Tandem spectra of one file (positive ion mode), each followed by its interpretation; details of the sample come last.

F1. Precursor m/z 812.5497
184.071 (5)
629.472 (11)
753.467 (15) [C39H71NaO10P+ (loss of C3H9N)]
794.533 (2) [C42H78NNaO9P+ (loss of H2O)]
812.541 (100) [C42H80NNaO10P+ (precursor)]
Tentative composition C42H80NNaO10P+. Another ion of the same compound would help confirm this. tR 226 s.

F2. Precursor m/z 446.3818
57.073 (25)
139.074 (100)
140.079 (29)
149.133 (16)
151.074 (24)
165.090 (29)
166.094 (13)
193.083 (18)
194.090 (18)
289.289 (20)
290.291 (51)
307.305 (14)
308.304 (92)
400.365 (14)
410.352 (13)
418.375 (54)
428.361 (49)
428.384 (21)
Fragments with one fitting formula: 149.133 C11H17+. tR 407 s.

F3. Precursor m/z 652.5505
311.291 (3)
339.289 (4) [C21H39O3+]
355.284 (18) [C21H39O4+]
355.310 (6)
379.284 (16) [C23H39O4+]
381.304 (4)
407.322 (11)
435.348 (13) [C27H47O4+]
519.453 (11) [C37H59O+ (loss of C2H15NO5)]
547.473 (8) [C35H63O4+ (loss of C4H11NO2)]
547.483 (3)
575.509 (20)
616.602 (4)
634.619 (19)
634.654 (5)
643.525 (36)
643.572 (7)
652.551 (100) [C39H74NO6+ (precursor)]
Tentative composition C39H74NO6+. Likely class: Glycerolipids. tR 484 s.

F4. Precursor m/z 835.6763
184.073 (6)
185.069 (1)
537.452 (1)
575.511 (1)
576.508 (2)
577.520 (1)
604.537 (2)
607.439 (1)
630.546 (1)
652.535 (2)
652.598 (10)
715.456 (1)
775.423 (1)
776.533 (3)
776.595 (16) [C44H84NNaO6P+ (loss of C3H9N)]
832.908 (1)
832.992 (1)
835.664 (100) [C47H93N2NaO6P+ (precursor)]
Probably SM 42:2;O2, C47H93N2O6P, as [M+Na]+. tR 569 s.

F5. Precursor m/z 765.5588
184.073 (13) [C5H15NO4P+]
337.274 (4)
338.277 (4)
543.490 (5)
580.538 (2)
621.485 (3)
622.497 (3)
623.504 (10)
624.508 (100) [C37H71NO4P+ (loss of C6H7NO3)]
666.486 (7) [C38H69NO6P+ (loss of C5H9NO)]
667.489 (6)
668.488 (3)
707.546 (3)
725.558 (21)
726.561 (23)
727.565 (5)
745.488 (5)
746.493 (4)
Tentatively the lipid SM 38:6;O3 (C43H77N2O7P, [M+H]+). tR 362 s.

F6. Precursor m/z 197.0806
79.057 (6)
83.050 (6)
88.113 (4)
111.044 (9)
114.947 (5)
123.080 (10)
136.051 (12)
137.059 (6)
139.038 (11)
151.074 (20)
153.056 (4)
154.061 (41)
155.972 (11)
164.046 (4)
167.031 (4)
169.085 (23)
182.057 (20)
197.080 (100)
Tentative composition C10H13O4+. This spectrum alone may not be enough to confirm it. tR 598 s.

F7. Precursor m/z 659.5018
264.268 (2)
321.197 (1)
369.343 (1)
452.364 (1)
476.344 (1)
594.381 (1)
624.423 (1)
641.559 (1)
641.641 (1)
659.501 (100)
Tentative composition C39H72KO5+. Another ion of the same compound would help confirm this. tR 489 s.

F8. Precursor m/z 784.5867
184.072 (46) [C5H15NO4P+]
264.267 (4) [C18H34N+]
502.501 (3)
584.475 (1)
601.515 (3) [C39H69O4+ (loss of C5H14NO4P)]
724.612 (1)
725.506 (3) [C41H74O8P+ (loss of C3H9N)]
782.080 (1)
782.112 (3)
784.587 (100) [C44H83NO8P+ (precursor)]
Ion C44H83NO8P+, likely [M+H]+ of C44H82NO8P; structure open. tR 581 s.

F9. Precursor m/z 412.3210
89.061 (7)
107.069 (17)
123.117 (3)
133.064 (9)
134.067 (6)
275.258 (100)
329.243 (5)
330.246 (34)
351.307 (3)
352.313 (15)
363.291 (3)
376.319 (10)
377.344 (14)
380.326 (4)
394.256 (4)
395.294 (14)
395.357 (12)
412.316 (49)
Losses from the precursor: NH3 to 395.294. Fragments with one fitting formula: 107.069 C4H11O3+. tR 186 s.

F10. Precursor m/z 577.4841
119.085 (4) [C9H11+]
139.111 (3) [C9H15O+]
185.117 (3) [C10H17O3+]
263.235 (1) [C18H31O+]
279.233 (3)
357.353 (1) [C26H45+]
375.364 (5)
391.358 (4) [C26H47O2+ (loss of C10H18O3)]
398.204 (2)
429.376 (2)
435.351 (3)
513.474 (1)
523.458 (1)
532.281 (7)
541.462 (5) [C36H61O3+ (loss of 2 H2O)]
553.257 (5)
559.473 (22) [C36H63O4+ (loss of H2O)]
577.485 (100) [C36H65O5+ (precursor)]
Tentative composition C36H65O5+. This spectrum alone may not be enough to confirm it. tR 136 s.

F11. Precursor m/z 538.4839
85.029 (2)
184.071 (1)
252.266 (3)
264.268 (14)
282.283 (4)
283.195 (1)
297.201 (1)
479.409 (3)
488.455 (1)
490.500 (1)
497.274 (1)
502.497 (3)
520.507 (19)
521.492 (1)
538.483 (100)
Losses from the precursor: C3H9N to 479.409. Fragments with one fitting formula: 85.029 C4H5O2+. tR 341 s.

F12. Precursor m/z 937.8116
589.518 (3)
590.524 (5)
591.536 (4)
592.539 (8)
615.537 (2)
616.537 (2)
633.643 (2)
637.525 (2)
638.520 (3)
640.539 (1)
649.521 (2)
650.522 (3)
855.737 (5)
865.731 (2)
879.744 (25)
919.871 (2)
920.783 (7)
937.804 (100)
Tentative composition C60H106NO6+. tR 621 s.

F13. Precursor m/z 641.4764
59.061 (1)
88.113 (1)
102.127 (1) [C6H16N+]
103.133 (1)
111.092 (1)
325.214 (2) [C22H29O2+]
343.216 (1)
361.232 (18) [C17H33N2O6+]
379.238 (1)
567.418 (1)
581.344 (1)
585.263 (1)
588.508 (1)
606.526 (1)
623.282 (1)
623.472 (1)
639.410 (1)
641.471 (100) [C35H65N2O8+ (precursor)]
Tentative composition C35H65N2O8+. Another ion of the same compound would help confirm this. tR 182 s.

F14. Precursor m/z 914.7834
88.112 (5)
264.269 (3)
339.288 (2)
577.514 (4) [C37H69O4+]
597.490 (3)
599.502 (11) [C39H67O4+]
601.522 (8)
603.534 (84) [C39H71O4+]
605.546 (6) [C39H73O4+]
610.587 (2)
615.500 (5) [C39H67O5+]
619.471 (6)
621.485 (15)
623.503 (5)
896.840 (3)
897.752 (14) [C57H101O7+ (loss of NH3)]
901.726 (71)
914.782 (100) [C57H104NO7+ (precursor)]
Tentative composition C57H104NO7+. tR 602 s.

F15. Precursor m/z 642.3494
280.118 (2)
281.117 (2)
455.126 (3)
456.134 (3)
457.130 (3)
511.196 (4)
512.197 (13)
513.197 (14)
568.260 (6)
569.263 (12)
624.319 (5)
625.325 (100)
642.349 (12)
Ranked ion formulas (unconfirmed): C36H47F3N3O4+, score 0.10. tR 283 s.

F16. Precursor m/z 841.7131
125.000 (1)
184.073 (23) [C5H15NO4P+]
549.492 (1)
585.448 (1)
649.525 (1)
764.507 (1)
776.537 (1)
781.616 (1)
782.572 (3)
782.616 (2)
812.633 (1)
823.698 (1) [C49H96N2O5P+ (loss of H2O)]
838.986 (1)
841.712 (100) [C49H98N2O6P+ (precursor)]
Tentative composition C49H98N2O6P+. This scan alone may not settle the call. tR 500 s.

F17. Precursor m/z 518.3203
104.106 (5) [C5H14NO+]
146.981 (3) [C2H5NaO4P+]
159.065 (12) [C7H11O4+]
313.275 (3) [C19H37O3+]
327.284 (1)
336.188 (1)
339.203 (3)
346.350 (3)
364.372 (2)
381.303 (4)
441.322 (4)
458.361 (2)
459.249 (32) [C21H41NaO7P+ (loss of C3H9N)]
483.368 (3)
500.353 (6)
500.453 (5)
501.376 (1)
518.322 (100) [C24H50NNaO7P+ (precursor)]
Probably LPC 16:0, C24H50NO7P, as [M+Na]+. tR 194 s.

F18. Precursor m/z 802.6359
184.073 (100) [C5H15NO4P+]
185.076 (24)
186.077 (15)
198.087 (5) [C6H17NO4P+]
300.291 (3)
439.205 (5)
495.267 (14)
551.331 (8)
604.605 (3)
607.393 (3)
622.616 (26)
640.624 (56) [C40H82NO4+ (loss of C5H7O4P)]
736.572 (3)
743.471 (2)
743.557 (4)
759.532 (7)
784.667 (6)
795.634 (5)
Ion C45H89NO8P+, likely [M+H]+ of C45H88NO8P; structure open. tR 459 s.

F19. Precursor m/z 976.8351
203.179 (2) [C15H23+]
287.236 (1) [C20H31O+]
313.271 (2) [C19H37O3+]
577.527 (4)
578.527 (2) [C40H68NO+]
603.537 (11)
604.537 (1)
627.537 (3)
629.553 (2)
631.562 (6) [C41H75O4+]
653.553 (3) [C43H73O4+]
655.571 (5)
675.540 (4) [C41H73NO6+•]
677.570 (14) [C42H77O6+]
957.793 (15)
958.751 (1)
958.924 (2)
976.834 (100) [C63H110NO6+ (precursor)]
Tentative composition C63H110NO6+. tR 636 s.

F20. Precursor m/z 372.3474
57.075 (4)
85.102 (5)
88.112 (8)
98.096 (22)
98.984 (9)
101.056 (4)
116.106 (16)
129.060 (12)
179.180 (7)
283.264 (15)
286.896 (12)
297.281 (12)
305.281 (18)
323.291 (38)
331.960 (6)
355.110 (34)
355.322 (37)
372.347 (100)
Tentative composition C22H46NO3+. tR 206 s.

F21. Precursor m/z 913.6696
600.510 (4)
601.519 (48) [C39H69O4+]
602.523 (100) [C39H70O4+•]
603.535 (4) [C39H71O4+]
604.538 (10)
613.486 (2)
614.489 (4)
616.502 (3)
896.744 (32)
913.670 (33) [C57H94KO6+ (precursor)]
Tentative composition C57H94KO6+. tR 587 s.

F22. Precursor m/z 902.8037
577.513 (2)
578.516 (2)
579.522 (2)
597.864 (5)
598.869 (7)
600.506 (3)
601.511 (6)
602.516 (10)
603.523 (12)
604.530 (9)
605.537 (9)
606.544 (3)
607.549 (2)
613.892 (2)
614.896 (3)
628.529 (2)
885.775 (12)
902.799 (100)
Losses from the precursor: NH3 to 885.775. tR 618 s.

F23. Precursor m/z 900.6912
86.097 (1) [C5H12N+]
184.072 (11) [C5H15NO4P+]
689.589 (1) [C47H77O3+]
717.612 (1)
813.579 (2) [C49H82O7P+ (loss of C5H13N)]
829.712 (1)
840.600 (1)
841.602 (2)
865.693 (1)
872.654 (1) [C52H91NO7P+ (loss of C2H4)]
900.684 (100) [C54H95NO7P+ (precursor)]
Ion C54H95NO7P+, likely [M+H]+ of C54H94NO7P; structure open. tR 485 s.

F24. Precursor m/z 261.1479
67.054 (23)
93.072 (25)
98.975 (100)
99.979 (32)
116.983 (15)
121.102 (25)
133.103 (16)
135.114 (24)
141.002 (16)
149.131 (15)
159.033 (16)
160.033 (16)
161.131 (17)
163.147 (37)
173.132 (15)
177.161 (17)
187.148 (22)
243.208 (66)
Tentative composition C16H21O3+. This spectrum alone may not be enough to confirm it. tR 586 s.

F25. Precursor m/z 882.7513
549.486 (1) [C35H65O4+]
561.488 (11) [C36H65O4+]
563.502 (2) [C36H67O4+]
573.486 (2) [C37H65O4+]
583.471 (1) [C38H63O4+]
585.489 (6) [C38H65O4+]
587.503 (5) [C38H67O4+]
589.519 (2) [C38H69O4+]
595.468 (3) [C39H63O4+]
597.489 (4) [C39H65O4+]
599.503 (2) [C39H67O4+]
601.518 (2) [C39H69O4+]
611.504 (1) [C40H67O4+]
623.504 (3) [C41H67O4+]
864.819 (2)
865.731 (7) [C56H97O6+ (loss of NH3)]
875.706 (12)
882.756 (100) [C56H100NO6+ (precursor)]
The ion is C56H100NO6+. tR 600 s.

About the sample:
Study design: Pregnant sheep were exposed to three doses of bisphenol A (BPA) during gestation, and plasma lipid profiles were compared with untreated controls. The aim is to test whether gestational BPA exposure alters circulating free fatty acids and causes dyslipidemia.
Sample: run type: pooled QC
Dataset: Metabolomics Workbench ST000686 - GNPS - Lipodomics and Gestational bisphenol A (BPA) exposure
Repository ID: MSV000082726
